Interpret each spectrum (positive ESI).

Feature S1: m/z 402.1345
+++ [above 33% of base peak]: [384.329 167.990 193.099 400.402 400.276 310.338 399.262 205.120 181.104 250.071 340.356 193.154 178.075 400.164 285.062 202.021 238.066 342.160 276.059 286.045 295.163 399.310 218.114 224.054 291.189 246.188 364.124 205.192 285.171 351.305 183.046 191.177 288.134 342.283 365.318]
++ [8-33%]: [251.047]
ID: Ion formula probably C25H24NS2+. Another ion of the same compound would help confirm this. Much of the strong signal is not assigned to this ion. RT = 8.6 min

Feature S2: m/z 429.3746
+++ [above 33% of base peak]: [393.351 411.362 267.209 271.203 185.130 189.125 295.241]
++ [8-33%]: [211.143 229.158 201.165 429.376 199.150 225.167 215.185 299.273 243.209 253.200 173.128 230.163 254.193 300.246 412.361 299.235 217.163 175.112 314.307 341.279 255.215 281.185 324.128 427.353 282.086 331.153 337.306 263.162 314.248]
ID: Ion formula C29H49O2+; adduct and structure open. This scan alone may not settle the call. Much of the strong signal is not assigned to this ion. RT = 8.4 min

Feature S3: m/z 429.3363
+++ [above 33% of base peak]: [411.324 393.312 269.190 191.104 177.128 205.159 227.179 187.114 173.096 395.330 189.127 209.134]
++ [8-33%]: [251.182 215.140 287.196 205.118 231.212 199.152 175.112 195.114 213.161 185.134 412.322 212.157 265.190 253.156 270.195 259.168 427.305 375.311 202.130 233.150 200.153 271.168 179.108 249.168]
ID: Ion formula C28H45O3+; adduct and structure open. RT = 8.9 min

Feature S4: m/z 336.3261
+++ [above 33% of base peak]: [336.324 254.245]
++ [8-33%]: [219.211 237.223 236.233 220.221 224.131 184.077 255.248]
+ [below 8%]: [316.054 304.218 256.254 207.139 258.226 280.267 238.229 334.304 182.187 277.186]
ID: Ion formula C22H42NO+; adduct and structure open. This scan alone may not settle the call. RT = 8.6 min

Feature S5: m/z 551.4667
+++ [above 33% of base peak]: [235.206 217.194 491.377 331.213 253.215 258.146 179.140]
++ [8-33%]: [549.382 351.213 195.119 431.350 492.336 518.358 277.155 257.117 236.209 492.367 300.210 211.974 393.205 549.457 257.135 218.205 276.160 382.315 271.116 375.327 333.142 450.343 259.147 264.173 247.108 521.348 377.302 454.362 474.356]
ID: Ion formula probably C34H63O5+. Much of the strong signal is not assigned to this ion. RT = 8.5 min

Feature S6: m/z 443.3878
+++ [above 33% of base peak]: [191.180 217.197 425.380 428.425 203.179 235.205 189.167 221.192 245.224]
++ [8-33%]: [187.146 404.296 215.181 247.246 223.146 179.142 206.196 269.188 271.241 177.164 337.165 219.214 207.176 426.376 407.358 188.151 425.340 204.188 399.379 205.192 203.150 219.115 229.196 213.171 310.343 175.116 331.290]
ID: Ion formula C30H51O2+; adduct and structure open. RT = 8.3 min

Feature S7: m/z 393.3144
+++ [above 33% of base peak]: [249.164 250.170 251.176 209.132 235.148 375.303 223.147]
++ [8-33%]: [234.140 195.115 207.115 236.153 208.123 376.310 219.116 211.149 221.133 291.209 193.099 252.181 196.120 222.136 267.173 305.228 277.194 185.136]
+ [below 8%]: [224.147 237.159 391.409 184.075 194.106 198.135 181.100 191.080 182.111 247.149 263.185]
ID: Ion formula probably C28H41O+. RT = 8.8 min.
Assigned peaks: 181.100 = C14H13+ | 209.132 = C16H17+ | 211.149 = C16H19+ | 223.147 = C17H19+ | 234.140 = C18H18+• | 235.148 = C18H19+ | 249.164 = C19H21+ | 250.170 = C19H22+• | 267.173 = C19H23O+ | 277.194 = C21H25+ | 291.209 = C22H27+ | 375.303 = C28H39+ (loss of H2O)

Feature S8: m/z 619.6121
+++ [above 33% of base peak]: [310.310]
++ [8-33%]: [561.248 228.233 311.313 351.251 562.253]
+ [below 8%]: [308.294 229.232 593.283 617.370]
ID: Ion formula probably C40H79N2O2+. Another ion of the same compound would help confirm this. RT = 8.5 min.
Assigned peaks: 308.294 = C20H38NO+ | 310.310 = C20H40NO+

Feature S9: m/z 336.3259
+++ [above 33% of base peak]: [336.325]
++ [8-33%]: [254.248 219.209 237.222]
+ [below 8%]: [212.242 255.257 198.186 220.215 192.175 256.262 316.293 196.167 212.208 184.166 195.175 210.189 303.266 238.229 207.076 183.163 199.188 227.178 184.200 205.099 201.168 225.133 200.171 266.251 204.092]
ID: Ion formula C22H42NO+; adduct and structure open. This scan alone may not settle the call. RT = 8.7 min.
Assigned peaks: 192.175 = C13H22N+ | 198.186 = C12H24NO+ | 254.248 = C16H32NO+ (loss of C6H10) | 256.262 = C16H34NO+ (loss of C6H8) | 336.325 = C22H42NO+ (precursor)

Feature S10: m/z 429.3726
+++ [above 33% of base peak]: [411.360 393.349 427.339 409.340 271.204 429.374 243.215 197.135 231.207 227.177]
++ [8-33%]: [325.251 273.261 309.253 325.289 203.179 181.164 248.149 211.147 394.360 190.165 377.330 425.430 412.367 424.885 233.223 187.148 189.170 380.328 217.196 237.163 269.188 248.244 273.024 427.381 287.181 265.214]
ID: Ion formula C29H49O2+; adduct and structure open. Much of the strong signal is not assigned to this ion. RT = 8.4 min

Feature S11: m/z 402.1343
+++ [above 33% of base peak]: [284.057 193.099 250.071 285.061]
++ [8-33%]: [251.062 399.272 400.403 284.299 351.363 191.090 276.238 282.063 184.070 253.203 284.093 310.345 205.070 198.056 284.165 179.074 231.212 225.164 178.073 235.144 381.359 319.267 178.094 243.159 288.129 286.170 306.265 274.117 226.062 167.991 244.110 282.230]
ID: Unknown. RT = 8.6 min

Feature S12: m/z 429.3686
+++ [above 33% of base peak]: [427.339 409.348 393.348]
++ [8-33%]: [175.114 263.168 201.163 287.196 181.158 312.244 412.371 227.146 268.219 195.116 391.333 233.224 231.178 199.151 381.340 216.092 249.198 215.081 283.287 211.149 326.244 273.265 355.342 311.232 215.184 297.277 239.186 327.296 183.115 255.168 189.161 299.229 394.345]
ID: Precursor loses 2 H2O to 393.348. RT = 8.5 min

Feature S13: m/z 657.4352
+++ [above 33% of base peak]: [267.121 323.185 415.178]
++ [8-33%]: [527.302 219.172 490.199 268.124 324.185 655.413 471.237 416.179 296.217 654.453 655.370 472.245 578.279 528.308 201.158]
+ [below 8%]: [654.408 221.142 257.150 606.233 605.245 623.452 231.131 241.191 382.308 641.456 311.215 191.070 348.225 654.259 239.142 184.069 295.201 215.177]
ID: Ion formula C39H61O8+; adduct and structure open. This scan alone may not settle the call. RT = 8.2 min

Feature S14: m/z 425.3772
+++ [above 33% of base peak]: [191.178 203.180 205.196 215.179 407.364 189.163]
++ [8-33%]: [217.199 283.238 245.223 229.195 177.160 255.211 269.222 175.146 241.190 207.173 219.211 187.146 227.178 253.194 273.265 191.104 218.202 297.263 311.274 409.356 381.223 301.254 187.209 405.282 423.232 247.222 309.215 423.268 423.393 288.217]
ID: Ion formula C30H49O+; adduct and structure open. RT = 8.3 min

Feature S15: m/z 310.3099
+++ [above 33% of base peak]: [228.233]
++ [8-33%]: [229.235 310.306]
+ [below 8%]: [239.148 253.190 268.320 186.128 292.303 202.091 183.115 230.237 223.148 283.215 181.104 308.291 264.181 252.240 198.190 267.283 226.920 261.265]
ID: Ion formula probably C20H40NO+. This scan alone may not settle the call. RT = 8.6 min

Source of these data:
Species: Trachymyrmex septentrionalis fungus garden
Mass spectrometer: maXis
Study design: Fungus garden samples from the ant Trachymyrmex septentrionalis were collected at several sites and extracted for untargeted LC-MS/MS. The data serve as a test set for the Network Annotation Propagation tool, with no experimental comparison.
Run details: method: C18 reversed phase, ESI, maXis Q-TOF; material: fungus garden; extract: dichloromethane/methanol
Dataset: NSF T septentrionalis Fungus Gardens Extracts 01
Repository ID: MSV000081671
